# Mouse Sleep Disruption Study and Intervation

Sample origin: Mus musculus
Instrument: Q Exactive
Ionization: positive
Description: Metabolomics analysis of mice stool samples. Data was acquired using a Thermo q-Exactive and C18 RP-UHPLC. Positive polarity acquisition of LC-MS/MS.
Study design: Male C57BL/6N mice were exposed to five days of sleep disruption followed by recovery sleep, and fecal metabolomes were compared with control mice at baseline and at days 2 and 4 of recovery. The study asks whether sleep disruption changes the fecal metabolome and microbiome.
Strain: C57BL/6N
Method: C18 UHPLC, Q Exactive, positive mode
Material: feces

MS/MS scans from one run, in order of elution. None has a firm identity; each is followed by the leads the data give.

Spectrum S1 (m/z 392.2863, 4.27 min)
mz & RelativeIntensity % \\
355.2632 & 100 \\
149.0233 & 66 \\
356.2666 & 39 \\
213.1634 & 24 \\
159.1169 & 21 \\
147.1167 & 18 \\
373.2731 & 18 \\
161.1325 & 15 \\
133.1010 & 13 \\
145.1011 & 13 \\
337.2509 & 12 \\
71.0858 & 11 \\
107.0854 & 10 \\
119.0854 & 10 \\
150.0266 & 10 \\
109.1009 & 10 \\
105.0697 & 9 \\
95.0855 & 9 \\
Ion formula C24H39O4+; adduct and structure open. Class: Steroids and steroid derivatives. What was isolated is the M+1 isotope of that ion.

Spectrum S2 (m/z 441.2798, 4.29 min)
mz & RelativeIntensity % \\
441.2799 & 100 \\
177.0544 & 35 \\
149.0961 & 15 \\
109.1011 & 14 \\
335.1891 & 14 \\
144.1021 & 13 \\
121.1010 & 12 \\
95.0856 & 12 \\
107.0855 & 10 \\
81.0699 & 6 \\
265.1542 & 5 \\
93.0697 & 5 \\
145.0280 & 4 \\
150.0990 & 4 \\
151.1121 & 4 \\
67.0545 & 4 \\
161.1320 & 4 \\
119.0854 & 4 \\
Small ions: 161.1320 C12H17+, 151.1121 C10H15O+, 149.0961 C10H13O+, 144.1021 C7H14NO2+, 121.1010 C9H13+, 119.0854 C9H11+, 109.1011 C8H13+, 107.0855 C8H11+, 95.0856 C7H11+, 93.0697 C7H9+, 81.0699 C6H9+, 67.0545 C5H7+. No confident formula. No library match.

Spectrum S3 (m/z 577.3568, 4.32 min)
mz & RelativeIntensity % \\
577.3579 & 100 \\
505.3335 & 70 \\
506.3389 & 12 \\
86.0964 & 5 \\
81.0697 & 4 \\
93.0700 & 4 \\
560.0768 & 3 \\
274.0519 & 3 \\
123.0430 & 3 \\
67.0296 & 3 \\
C27H54NaO11+; most likely C27H54O11 as [M+Na]+. No structure assigned.
Structure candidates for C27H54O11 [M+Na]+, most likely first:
- CCCCCCCCOCCOCCOCCOCCOCCOCCOCCOCCOCCC(=O)O 51%
- other 49%
Peaks:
- 81.0697 = C6H9+
- 93.0700 = C7H9+
- 505.3335 = C24H50NaO9+ (C3H4O2 lost)
- 577.3579 = C27H54NaO11+ precursor

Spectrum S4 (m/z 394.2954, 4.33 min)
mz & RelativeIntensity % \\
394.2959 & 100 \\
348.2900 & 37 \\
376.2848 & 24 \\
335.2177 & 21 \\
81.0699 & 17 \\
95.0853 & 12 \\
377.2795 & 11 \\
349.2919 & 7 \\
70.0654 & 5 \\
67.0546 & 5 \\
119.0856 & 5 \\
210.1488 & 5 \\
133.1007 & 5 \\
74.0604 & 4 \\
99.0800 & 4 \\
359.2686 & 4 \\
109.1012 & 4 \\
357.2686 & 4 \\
Ion formula probably C23H40NO4+.
Peaks:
- 67.0546 = C5H7+
- 70.0654 = C4H8N+
- 74.0604 = C3H8NO+
- 81.0699 = C6H9+
- 95.0853 = C7H11+
- 99.0800 = C6H11O+
- 109.1012 = C8H13+
- 119.0856 = C9H11+
- 133.1007 = C10H13+
- 210.1488 = C12H20NO2+ (C11H20O2 lost)
- 348.2900 = C22H38NO2+ (CH2O2 lost)
- 376.2848 = C23H38NO3+ (H2O lost)
- 394.2959 = C23H40NO4+ precursor

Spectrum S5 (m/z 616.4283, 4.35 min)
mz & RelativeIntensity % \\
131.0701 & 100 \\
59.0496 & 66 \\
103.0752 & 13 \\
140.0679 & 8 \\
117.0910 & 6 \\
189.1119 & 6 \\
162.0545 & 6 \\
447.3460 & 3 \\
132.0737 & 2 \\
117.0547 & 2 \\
C29H62NO12+; most likely C29H58O12 as [M+NH4]+. No structure assigned.
Peaks:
- 59.0496 = C3H7O+
- 103.0752 = C5H11O2+
- 117.0910 = C6H13O2+
- 131.0701 = C6H11O3+
- 162.0545 = C9H8NO2+
- 189.1119 = C9H17O4+

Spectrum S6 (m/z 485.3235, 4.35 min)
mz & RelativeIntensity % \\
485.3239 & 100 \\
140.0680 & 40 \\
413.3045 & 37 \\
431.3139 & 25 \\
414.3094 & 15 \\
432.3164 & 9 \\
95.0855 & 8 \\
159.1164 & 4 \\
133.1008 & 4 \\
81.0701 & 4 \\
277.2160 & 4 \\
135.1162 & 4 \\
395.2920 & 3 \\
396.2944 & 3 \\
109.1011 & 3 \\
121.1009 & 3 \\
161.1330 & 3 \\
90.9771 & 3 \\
Ion formula probably C30H45O5+. This scan alone may not settle the call.
Peaks:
- 81.0701 = C6H9+
- 95.0855 = C7H11+
- 109.1011 = C8H13+
- 121.1009 = C9H13+
- 133.1008 = C10H13+
- 135.1162 = C10H15+
- 159.1164 = C12H15+
- 161.1330 = C12H17+
- 277.2160 = C18H29O2+
- 395.2920 = C27H39O2+ (C3H6O3 lost)
- 413.3045 = C27H41O3+ (C3H4O2 lost)
- 431.3139 = C27H43O4+ (C3H2O lost)
- 485.3239 = C30H45O5+ precursor

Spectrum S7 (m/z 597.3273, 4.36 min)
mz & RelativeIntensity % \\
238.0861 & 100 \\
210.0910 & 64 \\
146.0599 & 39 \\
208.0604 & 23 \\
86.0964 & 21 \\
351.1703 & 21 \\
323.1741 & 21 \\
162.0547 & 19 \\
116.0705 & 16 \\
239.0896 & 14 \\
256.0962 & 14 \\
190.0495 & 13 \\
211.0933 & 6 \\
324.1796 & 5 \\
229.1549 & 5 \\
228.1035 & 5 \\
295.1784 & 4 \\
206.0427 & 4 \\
Small ions: 116.0705 C5H10NO2+, 86.0964 C5H12N+. Often a marker: 86.0964 (leucine or isoleucine immonium); isomers are possible. No confident formula. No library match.

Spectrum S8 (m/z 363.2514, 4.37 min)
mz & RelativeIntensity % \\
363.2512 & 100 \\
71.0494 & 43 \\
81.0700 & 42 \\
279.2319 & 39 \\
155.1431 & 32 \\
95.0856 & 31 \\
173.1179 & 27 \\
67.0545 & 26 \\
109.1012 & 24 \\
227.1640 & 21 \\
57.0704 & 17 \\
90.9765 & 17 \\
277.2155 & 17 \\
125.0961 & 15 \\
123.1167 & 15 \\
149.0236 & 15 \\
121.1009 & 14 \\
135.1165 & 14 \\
Formula candidates: C22H35O4+ (score 0.66, explains 96%). If C22H35O4+: assigned ions: 279.2319 C18H31O2+, 277.2155 C18H29O2+, 227.1640 C13H23O3+, 173.1179 C9H17O3+, 155.1431 C10H19O+, 149.0236 C8H5O3+, 135.1165 C10H15+, 125.0961 C8H13O+, 123.1167 C9H15+, 121.1009 C9H13+, 109.1012 C8H13+, 95.0856 C7H11+, 81.0700 C6H9+, 71.0494 C4H7O+, 67.0545 C5H7+, 57.0704 C4H9+. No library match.

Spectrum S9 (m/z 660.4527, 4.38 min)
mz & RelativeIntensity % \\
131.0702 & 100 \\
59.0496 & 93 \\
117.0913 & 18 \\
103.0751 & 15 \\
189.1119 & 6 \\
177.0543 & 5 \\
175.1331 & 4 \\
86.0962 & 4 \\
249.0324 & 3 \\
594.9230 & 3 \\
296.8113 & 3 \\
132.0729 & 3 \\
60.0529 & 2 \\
Small ions: 117.0913 C6H13O2+, 59.0496 C3H7O+. Formula candidates: C31H66NO13+ (score 0.38, explains 86%). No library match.

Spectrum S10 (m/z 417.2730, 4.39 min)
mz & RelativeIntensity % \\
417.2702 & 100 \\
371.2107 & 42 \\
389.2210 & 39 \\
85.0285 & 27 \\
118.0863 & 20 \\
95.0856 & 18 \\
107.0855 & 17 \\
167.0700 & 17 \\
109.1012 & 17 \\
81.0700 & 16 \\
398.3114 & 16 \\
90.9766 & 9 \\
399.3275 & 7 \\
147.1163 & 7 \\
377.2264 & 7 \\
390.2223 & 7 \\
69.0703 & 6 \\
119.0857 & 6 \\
Small ions: 147.1163 C11H15+, 119.0857 C9H11+, 118.0863 C5H12NO2+, 109.1012 C8H13+, 107.0855 C8H11+, 95.0856 C7H11+, 85.0285 C4H5O2+, 81.0700 C6H9+, 69.0703 C5H9+. No confident formula. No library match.

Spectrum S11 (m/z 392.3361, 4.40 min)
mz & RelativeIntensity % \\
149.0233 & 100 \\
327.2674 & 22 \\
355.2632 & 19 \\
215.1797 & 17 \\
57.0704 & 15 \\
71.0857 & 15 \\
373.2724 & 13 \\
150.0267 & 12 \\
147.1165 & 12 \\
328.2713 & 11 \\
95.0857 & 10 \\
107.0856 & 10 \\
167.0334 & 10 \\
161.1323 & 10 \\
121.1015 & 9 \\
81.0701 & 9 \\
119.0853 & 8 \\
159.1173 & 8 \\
Small ions: 161.1323 C12H17+, 159.1173 C12H15+, 147.1165 C11H15+, 121.1015 C9H13+, 119.0853 C9H11+, 107.0856 C8H11+, 95.0857 C7H11+, 81.0701 C6H9+, 71.0857 C5H11+, 57.0704 C4H9+. No confident formula. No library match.

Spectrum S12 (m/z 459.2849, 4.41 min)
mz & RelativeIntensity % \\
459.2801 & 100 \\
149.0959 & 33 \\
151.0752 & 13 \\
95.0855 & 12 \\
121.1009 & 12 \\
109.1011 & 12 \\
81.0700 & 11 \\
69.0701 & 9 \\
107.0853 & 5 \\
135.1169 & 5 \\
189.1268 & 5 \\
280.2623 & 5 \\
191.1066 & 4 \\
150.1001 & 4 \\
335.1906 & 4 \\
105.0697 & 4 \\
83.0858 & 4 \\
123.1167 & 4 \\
Small ions: 135.1169 C10H15+, 123.1167 C9H15+, 121.1009 C9H13+, 109.1011 C8H13+, 107.0853 C8H11+, 105.0697 C8H9+, 95.0855 C7H11+, 83.0858 C6H11+, 81.0700 C6H9+, 69.0701 C5H9+. Formula candidates: C26H39N2O5+ (score 0.37, explains 96%). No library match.

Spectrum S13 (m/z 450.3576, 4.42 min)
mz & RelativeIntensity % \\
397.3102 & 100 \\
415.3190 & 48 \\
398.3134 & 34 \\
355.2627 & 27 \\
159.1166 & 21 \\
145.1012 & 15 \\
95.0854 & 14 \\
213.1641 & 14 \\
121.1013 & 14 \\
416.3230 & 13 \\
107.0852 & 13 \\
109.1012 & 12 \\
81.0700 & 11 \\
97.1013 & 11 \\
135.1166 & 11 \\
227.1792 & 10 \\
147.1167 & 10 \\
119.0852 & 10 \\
C27H48NO4+; most likely C27H44O4 as [M+NH4]+. No structure assigned. Class: Steroids and steroid derivatives.
Structure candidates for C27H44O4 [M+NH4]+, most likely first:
- 3beta,7alpha-Dihydroxy-5-cholestenoate, CC(CCCC(C)C1CCC2C3C(O)C=C4CC(O)CCC4(C)C3CCC12C)C(=O)O 17%
- CC(CCCC(C)C1CCC2C3=CCC4CC(O)CCC4(C)C3CC(O)C21C)C(=O)O (in silico) 3%
- other 80%
Peaks:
- 81.0700 = C6H9+
- 95.0854 = C7H11+
- 97.1013 = C7H13+
- 107.0852 = C8H11+
- 109.1012 = C8H13+
- 119.0852 = C9H11+
- 121.1013 = C9H13+
- 135.1166 = C10H15+
- 145.1012 = C11H13+
- 147.1167 = C11H15+
- 159.1166 = C12H15+
- 213.1641 = C16H21+
- 227.1792 = C17H23+
- 355.2627 = C24H35O2+ (C3H13NO2 lost)
- 397.3102 = C27H41O2+ (2 H2O + NH3 lost)
- 415.3190 = C27H43O3+ (H2O + NH3 lost)

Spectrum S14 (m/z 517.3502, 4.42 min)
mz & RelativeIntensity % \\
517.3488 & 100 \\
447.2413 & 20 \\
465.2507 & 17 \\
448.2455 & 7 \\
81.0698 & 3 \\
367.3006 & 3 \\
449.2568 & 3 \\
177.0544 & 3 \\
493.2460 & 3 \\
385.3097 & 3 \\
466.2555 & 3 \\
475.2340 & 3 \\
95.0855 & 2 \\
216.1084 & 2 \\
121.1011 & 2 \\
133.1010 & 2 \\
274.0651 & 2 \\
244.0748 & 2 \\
Ion formula probably C31H49O6+. This scan alone may not settle the call.

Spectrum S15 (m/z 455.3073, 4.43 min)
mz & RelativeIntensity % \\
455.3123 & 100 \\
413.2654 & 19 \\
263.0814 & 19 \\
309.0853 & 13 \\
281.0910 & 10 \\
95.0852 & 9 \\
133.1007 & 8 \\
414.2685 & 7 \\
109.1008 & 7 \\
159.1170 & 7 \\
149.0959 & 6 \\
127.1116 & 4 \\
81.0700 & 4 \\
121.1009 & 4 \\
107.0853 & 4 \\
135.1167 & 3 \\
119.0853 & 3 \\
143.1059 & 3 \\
Small ions: 159.1170 C12H15+, 135.1167 C10H15+, 133.1007 C10H13+, 121.1009 C9H13+, 119.0853 C9H11+, 109.1008 C8H13+, 107.0853 C8H11+, 95.0852 C7H11+, 81.0700 C6H9+. No confident formula. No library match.

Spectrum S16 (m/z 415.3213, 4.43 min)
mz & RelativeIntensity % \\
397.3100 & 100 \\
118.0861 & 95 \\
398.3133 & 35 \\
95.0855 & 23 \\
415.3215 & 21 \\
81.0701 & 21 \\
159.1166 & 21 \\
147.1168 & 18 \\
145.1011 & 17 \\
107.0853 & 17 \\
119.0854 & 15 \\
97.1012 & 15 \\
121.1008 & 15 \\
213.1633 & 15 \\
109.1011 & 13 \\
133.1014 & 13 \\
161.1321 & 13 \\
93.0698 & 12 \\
[M+H-2H2O]+ of C27H46O5; probably trihydroxycholestanoic acid, CC(CCCC(C)C1CCC2C3C(O)CC4CC(O)CCC4(C)C3CC(O)C12C)C(=O)O or a near isomer. Class: Steroids and steroid derivatives.
Structure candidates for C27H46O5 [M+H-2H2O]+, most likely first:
- trihydroxycholestanoic acid, CC(CCCC(C)C1CCC2C3C(O)CC4CC(O)CCC4(C)C3CC(O)C12C)C(=O)O 20%
- CC(CCCC(C)C1CC(O)C2C3C(O)CC4CC(O)CCC4(C)C3CCC12C)C(=O)O 6%
- CCC1C(O)C2C(CC(O)C3(C)C(C(C)CC(C)C(=O)O)CCC23)C2(C)CCC(O)CC12 4%
- other 70%
Peaks:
- 81.0701 = C6H9+
- 93.0698 = C7H9+
- 95.0855 = C7H11+
- 97.1012 = C7H13+
- 107.0853 = C8H11+
- 109.1011 = C8H13+
- 119.0854 = C9H11+
- 121.1008 = C9H13+
- 133.1014 = C10H13+
- 145.1011 = C11H13+
- 147.1168 = C11H15+
- 159.1166 = C12H15+
- 161.1321 = C12H17+
- 213.1633 = C16H21+
- 397.3100 = C27H41O2+ (H2O lost)
- 415.3215 = C27H43O3+ precursor

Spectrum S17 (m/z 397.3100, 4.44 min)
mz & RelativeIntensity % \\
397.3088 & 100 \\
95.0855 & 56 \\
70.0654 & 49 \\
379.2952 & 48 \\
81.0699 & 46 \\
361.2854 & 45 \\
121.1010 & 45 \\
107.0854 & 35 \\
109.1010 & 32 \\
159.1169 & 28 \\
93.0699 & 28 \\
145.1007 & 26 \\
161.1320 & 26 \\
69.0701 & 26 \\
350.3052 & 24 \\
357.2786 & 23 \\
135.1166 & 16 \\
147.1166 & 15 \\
Small ions: 161.1320 C12H17+, 159.1169 C12H15+, 147.1166 C11H15+, 145.1007 C11H13+, 135.1166 C10H15+, 121.1010 C9H13+, 109.1010 C8H13+, 107.0854 C8H11+, 95.0855 C7H11+, 93.0699 C7H9+, 81.0699 C6H9+, 70.0654 C4H8N+, 69.0701 C5H9+. Often a marker: 70.0654 (proline immonium); isomers are possible. No confident formula. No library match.

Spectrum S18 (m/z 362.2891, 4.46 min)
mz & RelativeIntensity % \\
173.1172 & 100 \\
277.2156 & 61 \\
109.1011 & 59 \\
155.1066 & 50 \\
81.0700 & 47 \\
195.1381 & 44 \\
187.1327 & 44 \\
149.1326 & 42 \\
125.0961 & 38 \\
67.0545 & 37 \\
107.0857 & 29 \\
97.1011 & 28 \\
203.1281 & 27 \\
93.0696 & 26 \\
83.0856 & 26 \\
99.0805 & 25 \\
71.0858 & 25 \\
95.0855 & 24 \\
C19H40NO5+; most likely C19H36O5 as [M+NH4]+. No structure assigned. Class: Fatty Acyls.
Peaks:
- 67.0545 = C5H7+
- 71.0858 = C5H11+
- 81.0700 = C6H9+
- 83.0856 = C6H11+
- 93.0696 = C7H9+
- 95.0855 = C7H11+
- 97.1011 = C7H13+
- 99.0805 = C6H11O+
- 107.0857 = C8H11+
- 109.1011 = C8H13+
- 125.0961 = C8H13O+
- 149.1326 = C11H17+
- 155.1066 = C9H15O2+
- 173.1172 = C9H17O3+ (C10H23NO2 lost)
- 187.1327 = C10H19O3+ (C9H21NO2 lost)
- 195.1381 = C12H19O2+ (C7H21NO3 lost)
- 203.1281 = C10H19O4+ (C9H21NO lost)
- 277.2156 = C18H29O2+ (CH11NO3 lost)

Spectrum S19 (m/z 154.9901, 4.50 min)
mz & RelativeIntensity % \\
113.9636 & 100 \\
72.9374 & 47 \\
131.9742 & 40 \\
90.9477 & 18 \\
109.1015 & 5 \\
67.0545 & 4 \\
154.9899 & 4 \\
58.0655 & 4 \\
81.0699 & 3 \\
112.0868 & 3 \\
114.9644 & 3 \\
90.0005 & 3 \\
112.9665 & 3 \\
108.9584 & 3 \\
Likely inorganic or metal-containing ion.

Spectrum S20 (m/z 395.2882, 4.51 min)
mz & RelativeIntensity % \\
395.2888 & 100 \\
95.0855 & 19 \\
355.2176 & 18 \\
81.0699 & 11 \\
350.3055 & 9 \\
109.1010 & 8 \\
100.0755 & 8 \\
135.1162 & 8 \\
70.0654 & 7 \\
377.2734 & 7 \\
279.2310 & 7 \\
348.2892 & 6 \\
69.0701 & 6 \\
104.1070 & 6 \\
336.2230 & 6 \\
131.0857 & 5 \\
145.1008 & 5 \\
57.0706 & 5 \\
Ion formula probably C22H39N2O4+. This scan alone may not settle the call.
Peaks:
- 57.0706 = C4H9+
- 69.0701 = C5H9+
- 70.0654 = C4H8N+
- 81.0699 = C6H9+
- 95.0855 = C7H11+
- 100.0755 = C5H10NO+
- 104.1070 = C5H14NO+
- 109.1010 = C8H13+
- 131.0857 = C10H11+
- 135.1162 = C10H15+
- 145.1008 = C11H13+
- 279.2310 = C18H31O2+ (C4H8N2O2 lost)
- 395.2888 = C22H39N2O4+ precursor

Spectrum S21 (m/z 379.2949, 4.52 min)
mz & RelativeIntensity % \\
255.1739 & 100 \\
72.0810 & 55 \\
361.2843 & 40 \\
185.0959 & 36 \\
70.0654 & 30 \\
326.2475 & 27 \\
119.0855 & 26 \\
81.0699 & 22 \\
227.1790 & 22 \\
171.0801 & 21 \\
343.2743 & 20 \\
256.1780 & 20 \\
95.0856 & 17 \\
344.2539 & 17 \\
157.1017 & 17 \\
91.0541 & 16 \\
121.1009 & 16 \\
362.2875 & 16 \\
C22H39N2O3+; most likely C22H38N2O3 as [M+H]+. No structure assigned.
Peaks:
- 70.0654 = C4H8N+
- 72.0810 = C4H10N+
- 81.0699 = C6H9+
- 91.0541 = C7H7+
- 95.0856 = C7H11+
- 119.0855 = C9H11+
- 121.1009 = C9H13+
- 157.1017 = C12H13+
- 171.0801 = C12H11O+
- 185.0959 = C13H13O+ (C9H26N2O2 lost)
- 326.2475 = C22H32NO+ (2 H2O + NH3 lost)
- 343.2743 = C22H35N2O+ (2 H2O lost)
- 361.2843 = C22H37N2O2+ (H2O lost)

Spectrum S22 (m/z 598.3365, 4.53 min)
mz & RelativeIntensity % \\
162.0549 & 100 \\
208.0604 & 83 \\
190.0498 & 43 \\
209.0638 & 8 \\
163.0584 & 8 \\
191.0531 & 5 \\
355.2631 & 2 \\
Formula candidates: C31H52NO8S+ (score 0.16, explains 100%). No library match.

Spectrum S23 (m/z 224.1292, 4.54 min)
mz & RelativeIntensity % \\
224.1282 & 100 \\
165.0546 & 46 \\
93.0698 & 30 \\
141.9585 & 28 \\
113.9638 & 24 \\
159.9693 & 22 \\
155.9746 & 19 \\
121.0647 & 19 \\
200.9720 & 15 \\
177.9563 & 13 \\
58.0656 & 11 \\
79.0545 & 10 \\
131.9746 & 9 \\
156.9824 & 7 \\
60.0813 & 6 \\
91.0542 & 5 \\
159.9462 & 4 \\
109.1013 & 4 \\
Ion formula C12H18NO3+; adduct and structure open.

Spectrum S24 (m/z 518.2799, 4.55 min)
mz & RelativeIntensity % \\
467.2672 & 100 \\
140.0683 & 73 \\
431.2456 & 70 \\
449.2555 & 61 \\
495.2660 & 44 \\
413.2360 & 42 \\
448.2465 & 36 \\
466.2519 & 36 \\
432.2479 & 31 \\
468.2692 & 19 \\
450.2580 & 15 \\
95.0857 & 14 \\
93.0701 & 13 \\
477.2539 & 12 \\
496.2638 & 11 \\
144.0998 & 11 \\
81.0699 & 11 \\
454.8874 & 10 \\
Small ions: 95.0857 C7H11+, 93.0701 C7H9+, 81.0699 C6H9+. No confident formula. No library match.

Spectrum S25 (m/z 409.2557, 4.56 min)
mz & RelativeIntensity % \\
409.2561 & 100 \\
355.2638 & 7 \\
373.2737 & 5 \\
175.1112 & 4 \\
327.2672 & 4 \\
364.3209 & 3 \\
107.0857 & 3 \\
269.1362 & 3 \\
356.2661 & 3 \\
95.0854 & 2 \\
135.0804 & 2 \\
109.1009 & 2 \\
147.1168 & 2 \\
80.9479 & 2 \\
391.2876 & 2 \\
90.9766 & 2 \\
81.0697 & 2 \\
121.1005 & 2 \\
Ion formula probably C21H38NaO6+. This ion alone may not settle the call.
